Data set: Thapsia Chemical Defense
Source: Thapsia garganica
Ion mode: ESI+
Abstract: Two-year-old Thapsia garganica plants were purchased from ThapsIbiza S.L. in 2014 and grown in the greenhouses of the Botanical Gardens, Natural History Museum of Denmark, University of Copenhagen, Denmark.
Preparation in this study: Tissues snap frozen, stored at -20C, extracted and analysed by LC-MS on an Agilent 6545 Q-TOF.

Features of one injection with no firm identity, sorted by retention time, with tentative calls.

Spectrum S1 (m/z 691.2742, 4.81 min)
**High [> 50 %]** 660.254 [C36H37N4NaO7+•]
**Mid [10–50 %]** 600.233; 513.189; 659.248 [C36H36N4NaO7+ (loss of CH4O)]; 601.241; 573.212; 661.261 [C36H38N4NaO7+ (loss of CH2O)]; 555.197; 611.228
**Low [≤ 10 %]** 628.226; 587.224; 627.226; 645.226 [C35H34N4NaO7+ (loss of C2H6O)]; 514.194
Best ion formula, uncertain: C37H40N4NaO8+. Another ion of the same compound would help confirm this.

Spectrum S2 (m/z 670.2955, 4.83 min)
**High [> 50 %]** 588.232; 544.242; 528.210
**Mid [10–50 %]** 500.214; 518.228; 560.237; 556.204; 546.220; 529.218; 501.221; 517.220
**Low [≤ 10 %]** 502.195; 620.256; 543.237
Best ion formula, uncertain: C37H41N4O8+. What was isolated is the M+1 isotope of that ion.

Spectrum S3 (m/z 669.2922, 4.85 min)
**High [> 50 %]** 619.255 [C36H35N4O6+ (loss of CH6O2)]
**Mid [10–50 %]** 587.229 [C35H31N4O5+ (loss of C2H10O3)]; 637.265 [C36H37N4O7+ (loss of CH4O)]
**Low [≤ 10 %]** 620.259; 638.266; 543.237; 588.231; 669.292 [C37H41N4O8+ precursor]; 527.206; 559.235; 605.238; 587.349
Best ion formula, uncertain: C37H41N4O8+.
